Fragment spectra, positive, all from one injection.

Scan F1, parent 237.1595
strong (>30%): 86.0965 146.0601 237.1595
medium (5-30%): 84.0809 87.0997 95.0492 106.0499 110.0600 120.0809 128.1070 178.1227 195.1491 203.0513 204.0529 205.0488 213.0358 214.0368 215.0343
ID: Best ion formula, uncertain: C13H21N2O2+. Estimated probability 0.83. Elutes at 0.4 min.
Peaks: 237.1595 C13H21N2O2+ (precursor); 195.1491 C11H19N2O+ (loss of C2H2O); 178.1227 C11H16NO+ (loss of C2H5NO); 128.1070 C7H14NO+ (loss of C6H7NO); 120.0809 C8H10N+ (loss of C5H11NO2); 110.0600 C6H8NO+ (loss of C7H13NO); 95.0492 C6H7O+ (loss of C7H14N2O); 86.0965 C5H12N+ (loss of C8H9NO2); 84.0809 C5H10N+ (loss of C8H11NO2)
Candidates for C13H20N2O2 [M+H]+, with the chance of each: N-[5-(4-aminophenoxy)pentyl]acetamide, CC(=O)NCCCCCOc1ccc(N)cc1, p=0.28; not listed, p=0.72

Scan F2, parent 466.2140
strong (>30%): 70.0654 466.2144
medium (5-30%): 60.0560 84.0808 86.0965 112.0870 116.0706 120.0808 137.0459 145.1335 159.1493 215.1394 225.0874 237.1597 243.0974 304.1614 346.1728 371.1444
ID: Likely formula C17H31N5O10 ([M+H]+, ion C17H32N5O10+). This scan alone may not settle the call. Estimated probability 0.75. Elutes at 0.4 min.
Peaks: 466.2144 C17H32N5O10+ (precursor); 371.1444 C16H23N2O8+ (loss of CH9N3O2); 346.1728 C13H24N5O6+ (loss of C4H8O4); 304.1614 C11H22N5O5+ (loss of C6H10O5); 243.0974 C10H15N2O5+; 237.1597 C13H21N2O2+; 225.0874 C10H13N2O4+; 215.1394 C10H19N2O3+; 159.1493 C8H19N2O+; 145.1335 C7H17N2O+; 137.0459 C5H5N4O+; 120.0808 C8H10N+; 116.0706 C5H10NO2+; 112.0870 C5H10N3+; 86.0965 C5H12N+; 84.0808 C5H10N+; 70.0654 C4H8N+
Candidates for C17H31N5O10 [M+H]+, with the chance of each: N=C(N)NCCCC(NCC(=O)C(O)C(O)C(O)CO)C(=O)NC(CCC(=O)O)C(=O)O (in silico), p=0.07; NC(N)=NCCCC(NCC1(O)OCC(O)C(O)C1O)C(=O)NC(CCC(=O)O)C(=O)O (in silico), p=0.05; not listed, p=0.88

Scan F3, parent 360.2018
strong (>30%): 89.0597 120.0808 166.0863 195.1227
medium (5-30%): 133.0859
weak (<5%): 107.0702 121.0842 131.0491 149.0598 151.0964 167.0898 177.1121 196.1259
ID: Candidate ion formulas, none certain: C17H30NO7+ 0.88. If C17H30NO7+: assigned ions: 195.1227 C8H19O5+, 177.1121 C8H17O4+, 166.0863 C9H12NO2+, 89.0597 C4H9O2+. Elutes at 0.4 min.

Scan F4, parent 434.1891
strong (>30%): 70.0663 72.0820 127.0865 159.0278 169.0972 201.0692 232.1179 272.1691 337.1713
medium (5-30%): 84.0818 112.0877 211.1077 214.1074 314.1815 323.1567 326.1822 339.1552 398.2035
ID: Likely formula C17H31N5O4S2 ([M+H]+, ion C17H32N5O4S2+). This scan alone may not settle the call. Estimated probability 0.79. Elutes at 0.4 min.
Peaks: 339.1552 C15H25N5S2+•; 337.1713 C13H29N4O2S2+ (loss of C4H3NO2); 323.1567 C12H27N4O2S2+ (loss of C5H5NO2); 314.1815 C13H24N5O4+ (loss of C4H8S2); 272.1691 C14H26NO2S+ (loss of C3H6N4O2S); 232.1179 C11H22NS2+; 214.1074 C10H16NO4+; 211.1077 C10H15N2O3+; 169.0972 C8H13N2O2+; 159.0278 C4H5N3O4+•; 127.0865 C6H11N2O+; 112.0877 C5H10N3+

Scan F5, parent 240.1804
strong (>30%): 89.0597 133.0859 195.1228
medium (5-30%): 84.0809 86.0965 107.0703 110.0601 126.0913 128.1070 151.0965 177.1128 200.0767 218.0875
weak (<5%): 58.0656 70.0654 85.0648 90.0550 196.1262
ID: Likely formula C10H22O5 ([M+NH4]+, ion C10H26NO5+). Estimated probability 0.79. Elutes at 0.4 min.
Peaks: 195.1228 C8H19O5+ (loss of C2H7N); 177.1128 C8H17O4+ (loss of C2H9NO); 151.0965 C6H15O4+ (loss of C4H11NO); 107.0703 C4H11O3+ (loss of C6H15NO2); 89.0597 C4H9O2+ (loss of C6H17NO3)
Candidates for C10H22O5 [M+NH4]+, with the chance of each: 3,6,9,12-Tetraoxatetradecan-1-ol, CCOCCOCCOCCOCCO, p=0.32; not listed, p=0.68

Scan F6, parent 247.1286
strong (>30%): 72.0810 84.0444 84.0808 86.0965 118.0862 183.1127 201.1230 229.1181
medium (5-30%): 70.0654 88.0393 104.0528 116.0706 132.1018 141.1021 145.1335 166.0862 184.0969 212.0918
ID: [M+H]+ of C10H18N2O5; a weak lead is H-glu-val-oh, CC(C)C(NC(=O)C(N)CCC(=O)O)C(=O)O or something close to it. Likely class: Carboxylic acids and derivatives. Estimated probability 0.52. Elutes at 0.4 min.
Peaks: 229.1181 C10H17N2O4+ (loss of H2O); 212.0918 C10H14NO4+ (loss of H2O + NH3); 201.1230 C9H17N2O3+ (loss of CH2O2); 184.0969 C9H14NO3+ (loss of CH5NO2); 183.1127 C9H15N2O2+ (loss of CH2O2 + H2O); 166.0862 C9H12NO2+ (loss of CH7NO3); 145.1335 C7H17N2O+ (loss of C3H2O4); 141.1021 C7H13N2O+ (loss of C3H6O4); 132.1018 C6H14NO2+ (loss of C4H5NO3); 118.0862 C5H12NO2+ (loss of C5H7NO3); 116.0706 C5H10NO2+ (loss of C5H9NO3); 88.0393 C3H6NO2+ (loss of C7H13NO3); 86.0965 C5H12N+ (loss of C5H7NO5); 84.0808 C5H10N+ (loss of C5H9NO5); 84.0444 C4H6NO+ (loss of C6H13NO4); 72.0810 C4H10N+ (loss of C6H9NO5); 70.0654 C4H8N+ (loss of C6H11NO5)
Candidates for C10H18N2O5 [M+H]+, with the chance of each: H-glu-val-oh, CC(C)C(NC(=O)C(N)CCC(=O)O)C(=O)O, p=0.42; gamma-glutamylvaline, CC(C)C(NC(=O)CCC(N)C(=O)O)C(=O)O, p=0.11; not listed, p=0.47

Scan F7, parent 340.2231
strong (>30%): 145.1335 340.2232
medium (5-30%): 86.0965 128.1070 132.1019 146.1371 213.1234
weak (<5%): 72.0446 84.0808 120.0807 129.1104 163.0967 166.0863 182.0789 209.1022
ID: Best ion formula, uncertain: C17H30N3O4+. Estimated probability 0.81. Elutes at 0.5 min.
Peaks: 340.2232 C17H30N3O4+ (precursor); 213.1234 C10H17N2O3+ (loss of C7H13NO); 145.1335 C7H17N2O+ (loss of C10H13NO3); 132.1019 C6H14NO2+; 128.1070 C7H14NO+; 86.0965 C5H12N+

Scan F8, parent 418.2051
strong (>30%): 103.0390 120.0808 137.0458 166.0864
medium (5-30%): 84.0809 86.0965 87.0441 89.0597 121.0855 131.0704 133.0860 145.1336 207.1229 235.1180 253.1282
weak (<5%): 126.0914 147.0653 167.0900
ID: By mass alone: 145.1336 C7H17N2O+, 137.0458 C5H5N4O+, 131.0704 C6H11O3+, 120.0808 C8H10N+, 103.0390 C4H7O3+, 89.0597 C4H9O2+, 87.0441 C4H7O2+, 86.0965 C5H12N+, 84.0809 C5H10N+. Possible markers: 120.0808 (phenylalanine immonium), 89.0597 (polyethylene glycol unit). Elutes at 0.5 min.

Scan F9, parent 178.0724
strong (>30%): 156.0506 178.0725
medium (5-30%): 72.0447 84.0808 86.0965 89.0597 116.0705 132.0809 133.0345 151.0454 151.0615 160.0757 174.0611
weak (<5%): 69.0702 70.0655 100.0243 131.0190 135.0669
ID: Precursor loses HCN to 151.0615. By mass alone: 132.0809 C9H10N+, 116.0705 C5H10NO2+, 89.0597 C4H9O2+, 86.0965 C5H12N+, 84.0808 C5H10N+, 72.0447 C3H6NO+, 70.0655 C4H8N+. Possible markers: 89.0597 (polyethylene glycol unit), 86.0965 (leucine or isoleucine immonium), 84.0808 (lysine or pipecolate immonium). Elutes at 0.5 min.

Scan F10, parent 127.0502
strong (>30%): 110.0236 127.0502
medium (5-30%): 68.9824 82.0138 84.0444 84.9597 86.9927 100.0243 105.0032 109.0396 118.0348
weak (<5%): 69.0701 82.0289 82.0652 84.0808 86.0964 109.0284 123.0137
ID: The ion is C5H7N2O2+. This scan alone may not settle the call. Elutes at 0.5 min.

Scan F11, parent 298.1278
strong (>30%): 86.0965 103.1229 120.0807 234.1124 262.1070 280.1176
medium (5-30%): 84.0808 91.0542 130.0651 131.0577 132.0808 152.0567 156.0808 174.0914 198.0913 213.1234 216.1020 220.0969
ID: Likely formula C14H19NO6 ([M+H]+, ion C14H20NO6+). Likely class: Carboxylic acids and derivatives. Estimated probability 0.90. Elutes at 0.5 min.
Peaks: 280.1176 C14H18NO5+ (loss of H2O); 262.1070 C14H16NO4+ (loss of 2 H2O); 234.1124 C13H16NO3+ (loss of CH2O2 + H2O); 220.0969 C12H14NO3+ (loss of C2H6O3); 216.1020 C13H14NO2+ (loss of CH6O4); 198.0913 C13H12NO+ (loss of CH8O5); 174.0914 C11H12NO+ (loss of C3H8O5); 156.0808 C11H10N+ (loss of C3H10O6); 132.0808 C9H10N+ (loss of C5H10O6); 130.0651 C9H8N+ (loss of C5H12O6); 120.0807 C8H10N+ (loss of C6H10O6); 91.0542 C7H7+; 86.0965 C5H12N+; 84.0808 C5H10N+
Candidates for C14H19NO6 [M+H]+, with the chance of each: O=C(O)C(Cc1ccccc1)NCC1(O)OCC(O)C1O, p=0.24; O=C(O)C(Cc1ccccc1)NCC(=O)C(O)C(O)CO, p=0.19; not listed, p=0.57

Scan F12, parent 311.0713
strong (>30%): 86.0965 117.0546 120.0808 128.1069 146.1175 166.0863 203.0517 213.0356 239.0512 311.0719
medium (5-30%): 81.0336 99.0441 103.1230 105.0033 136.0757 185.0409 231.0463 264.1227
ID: By mass alone: 136.0757 C8H10NO+, 120.0808 C8H10N+, 117.0546 C5H9O3+, 103.1230 C5H15N2+, 99.0441 C5H7O2+, 86.0965 C5H12N+, 81.0336 C5H5O+. Possible markers: 120.0808 (phenylalanine immonium), 86.0965 (leucine or isoleucine immonium). Elutes at 0.5 min.

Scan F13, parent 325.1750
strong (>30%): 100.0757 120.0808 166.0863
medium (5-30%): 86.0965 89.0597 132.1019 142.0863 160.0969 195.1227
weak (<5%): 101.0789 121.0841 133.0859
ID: Likely formula C16H24N2O5 ([M+H]+, ion C16H25N2O5+). This scan alone may not settle the call. Estimated probability 0.72. Elutes at 0.5 min.
Peaks: 195.1227 C8H19O5+ (loss of C8H6N2); 166.0863 C9H12NO2+ (loss of C7H13NO3); 160.0969 C7H14NO3+ (loss of C9H11NO2); 142.0863 C7H12NO2+ (loss of C9H13NO3); 132.1019 C6H14NO2+ (loss of C10H11NO3); 120.0808 C8H10N+; 100.0757 C5H10NO+; 89.0597 C4H9O2+; 86.0965 C5H12N+

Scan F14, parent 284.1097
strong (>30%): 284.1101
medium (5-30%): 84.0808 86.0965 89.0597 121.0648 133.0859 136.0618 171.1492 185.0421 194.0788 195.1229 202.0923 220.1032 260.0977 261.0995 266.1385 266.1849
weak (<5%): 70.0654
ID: Best ion formula, uncertain: C11H19NNaO6+. Another ion of the same compound would help confirm this. Elutes at 0.5 min.

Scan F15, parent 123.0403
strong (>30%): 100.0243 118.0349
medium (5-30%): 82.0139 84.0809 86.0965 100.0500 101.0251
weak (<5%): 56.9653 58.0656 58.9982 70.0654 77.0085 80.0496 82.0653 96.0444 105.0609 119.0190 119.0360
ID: Reads as magnesium adduct ion (MgC4H7N2O+). Estimated probability 0.89. Elutes at 0.5 min.

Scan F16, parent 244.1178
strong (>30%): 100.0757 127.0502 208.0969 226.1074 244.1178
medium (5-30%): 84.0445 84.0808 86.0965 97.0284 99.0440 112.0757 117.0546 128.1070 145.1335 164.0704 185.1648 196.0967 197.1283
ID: Best ion formula, uncertain: C11H18NO5+. Estimated probability 0.63. Elutes at 0.5 min.
Peaks: 244.1178 C11H18NO5+ (precursor); 226.1074 C11H16NO4+ (loss of H2O); 208.0969 C11H14NO3+ (loss of 2 H2O); 196.0967 C10H14NO3+ (loss of CH4O2); 164.0704 C9H10NO2+ (loss of C2H8O3); 128.1070 C7H14NO+ (loss of C4H4O4); 117.0546 C5H9O3+ (loss of C6H9NO2); 112.0757 C6H10NO+ (loss of C5H8O4); 100.0757 C5H10NO+ (loss of C6H8O4); 99.0440 C5H7O2+ (loss of C6H11NO3); 97.0284 C5H5O2+ (loss of C6H13NO3); 86.0965 C5H12N+ (loss of C6H6O5); 84.0808 C5H10N+ (loss of C6H8O5); 84.0445 C4H6NO+ (loss of C7H12O4)

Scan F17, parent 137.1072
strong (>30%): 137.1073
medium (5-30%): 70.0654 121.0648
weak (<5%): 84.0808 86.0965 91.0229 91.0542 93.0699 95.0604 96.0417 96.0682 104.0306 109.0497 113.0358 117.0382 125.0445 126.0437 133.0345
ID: Best ion formula, uncertain: C8H13N2+. Elutes at 0.5 min.

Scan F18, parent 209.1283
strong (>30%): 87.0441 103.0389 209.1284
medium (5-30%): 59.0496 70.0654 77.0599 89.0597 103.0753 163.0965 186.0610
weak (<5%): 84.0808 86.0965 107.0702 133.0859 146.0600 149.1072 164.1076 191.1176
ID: Best ion formula, uncertain: C11H17N2O2+. Estimated probability 0.78. Elutes at 0.5 min.
Peaks: 209.1284 C11H17N2O2+ (precursor); 191.1176 C11H15N2O+ (loss of H2O); 164.1076 C10H14NO+ (loss of CH3NO); 149.1072 C9H13N2+ (loss of C2H4O2); 146.0600 C9H8NO+ (loss of C2H9NO); 103.0753 C5H11O2+ (loss of C6H6N2); 87.0441 C4H7O2+ (loss of C7H10N2); 86.0965 C5H12N+ (loss of C6H5NO2); 84.0808 C5H10N+ (loss of C6H7NO2); 77.0599 C3H9O2+ (loss of C8H8N2); 70.0654 C4H8N+ (loss of C7H9NO2); 59.0496 C3H7O+ (loss of C8H10N2O)

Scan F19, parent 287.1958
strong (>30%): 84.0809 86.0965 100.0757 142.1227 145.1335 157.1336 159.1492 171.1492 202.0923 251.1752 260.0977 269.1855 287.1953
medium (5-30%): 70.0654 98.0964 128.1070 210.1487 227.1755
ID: Best ion formula, uncertain: C14H27N2O4+. Estimated probability 0.63. Elutes at 0.5 min.
Peaks: 287.1953 C14H27N2O4+ (precursor); 269.1855 C14H25N2O3+ (loss of H2O); 251.1752 C14H23N2O2+ (loss of 2 H2O); 227.1755 C12H23N2O2+ (loss of C2H4O2); 210.1487 C12H20NO2+ (loss of C2H7NO2); 171.1492 C9H19N2O+ (loss of C5H8O3); 159.1492 C8H19N2O+ (loss of C6H8O3); 157.1336 C8H17N2O+ (loss of C6H10O3); 145.1335 C7H17N2O+ (loss of C7H10O3); 142.1227 C8H16NO+ (loss of C6H11NO3); 128.1070 C7H14NO+ (loss of C7H13NO3); 100.0757 C5H10NO+ (loss of C9H17NO3); 98.0964 C6H12N+ (loss of C8H15NO4); 86.0965 C5H12N+; 84.0809 C5H10N+; 70.0654 C4H8N+

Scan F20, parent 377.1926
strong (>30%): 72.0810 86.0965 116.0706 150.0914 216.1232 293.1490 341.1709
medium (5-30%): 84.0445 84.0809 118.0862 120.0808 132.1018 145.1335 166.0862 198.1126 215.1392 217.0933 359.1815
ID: Likely formula C16H28N2O8 ([M+H]+, ion C16H29N2O8+). Likely class: Carboxylic acids and derivatives. Estimated probability 0.87. Elutes at 0.5 min.
Peaks: 359.1815 C16H27N2O7+ (loss of H2O); 341.1709 C16H25N2O6+ (loss of 2 H2O); 293.1490 C15H21N2O4+ (loss of CH8O4); 216.1232 C10H18NO4+ (loss of C6H11NO4); 215.1392 C10H19N2O3+ (loss of C6H10O5); 198.1126 C10H16NO3+ (loss of C6H13NO5); 166.0862 C9H12NO2+; 150.0914 C9H12NO+; 145.1335 C7H17N2O+; 132.1018 C6H14NO2+; 120.0808 C8H10N+; 118.0862 C5H12NO2+; 116.0706 C5H10NO2+; 86.0965 C5H12N+; 84.0809 C5H10N+; 84.0445 C4H6NO+; 72.0810 C4H10N+
Candidates for C16H28N2O8 [M+H]+, with the chance of each: CC(C)C(NCC(=O)C(O)C(O)C(O)CO)C(=O)N1CCCC1C(=O)O (in silico), p=0.09; CC(C)C(NCC1(O)OC(CO)C(O)C1O)C(=O)N1CCCC1C(=O)O (in silico), p=0.05; not listed, p=0.86

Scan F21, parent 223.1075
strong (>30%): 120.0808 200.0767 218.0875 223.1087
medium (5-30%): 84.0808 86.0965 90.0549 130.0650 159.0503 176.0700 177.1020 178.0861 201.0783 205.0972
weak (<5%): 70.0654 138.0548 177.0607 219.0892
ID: The ion is C11H15N2O3+. This scan alone may not settle the call. Elutes at 0.5 min.

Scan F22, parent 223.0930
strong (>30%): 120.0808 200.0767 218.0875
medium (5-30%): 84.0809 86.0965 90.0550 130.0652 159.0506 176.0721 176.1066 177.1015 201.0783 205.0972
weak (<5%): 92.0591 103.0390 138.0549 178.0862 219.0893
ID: By mass alone: 90.0550 C3H8NO2+. Elutes at 0.5 min.

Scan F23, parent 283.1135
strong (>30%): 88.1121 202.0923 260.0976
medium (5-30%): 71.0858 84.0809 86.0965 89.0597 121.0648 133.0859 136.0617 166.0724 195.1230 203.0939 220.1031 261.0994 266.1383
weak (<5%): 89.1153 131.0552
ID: By mass alone: 136.0617 C5H6N5+, 121.0648 C8H9O+, 89.0597 C4H9O2+, 71.0858 C5H11+. Possible markers: 89.0597 (polyethylene glycol unit). Elutes at 0.5 min.

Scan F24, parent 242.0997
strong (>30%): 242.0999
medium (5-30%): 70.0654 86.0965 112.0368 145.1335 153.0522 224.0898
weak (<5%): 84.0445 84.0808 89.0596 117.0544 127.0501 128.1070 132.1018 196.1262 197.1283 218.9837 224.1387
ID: The ion is C9H17NNaO5+. Estimated probability 0.97. Elutes at 0.5 min.
Peaks: 242.0999 C9H17NNaO5+ (precursor); 224.0898 C9H15NNaO4+ (loss of H2O); 153.0522 C6H10NaO3+ (loss of C3H7NO2); 132.1018 C6H14NO2+ (loss of C3H3NaO3); 128.1070 C7H14NO+ (loss of C2H3NaO4); 117.0544 C5H9O3+ (loss of C4H8NNaO2); 112.0368 C3H7NNaO2+ (loss of C6H10O3); 89.0596 C4H9O2+ (loss of C5H8NNaO3); 86.0965 C5H12N+ (loss of C4H5NaO5); 84.0808 C5H10N+ (loss of C4H7NaO5); 84.0445 C4H6NO+ (loss of C5H11NaO4); 70.0654 C4H8N+ (loss of C5H9NaO5)

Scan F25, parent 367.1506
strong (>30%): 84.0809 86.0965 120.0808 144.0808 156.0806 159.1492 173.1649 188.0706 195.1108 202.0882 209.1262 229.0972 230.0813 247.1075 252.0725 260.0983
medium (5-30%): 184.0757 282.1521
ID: Likely formula C17H22N2O7 ([M+H]+, ion C17H23N2O7+). This scan alone may not settle the call. Estimated probability 0.70. Elutes at 0.5 min.
Peaks: 247.1075 C13H15N2O3+ (loss of C4H8O4); 230.0813 C13H12NO3+ (loss of C4H11NO4); 229.0972 C13H13N2O2+ (loss of C4H10O5); 188.0706 C11H10NO2+ (loss of C6H13NO5); 184.0757 C12H10NO+ (loss of C5H13NO6); 156.0806 C11H10N+; 144.0808 C10H10N+; 120.0808 C8H10N+; 86.0965 C5H12N+; 84.0809 C5H10N+

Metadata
Organism: Homo sapiens
MS platform: Q Exactive
Study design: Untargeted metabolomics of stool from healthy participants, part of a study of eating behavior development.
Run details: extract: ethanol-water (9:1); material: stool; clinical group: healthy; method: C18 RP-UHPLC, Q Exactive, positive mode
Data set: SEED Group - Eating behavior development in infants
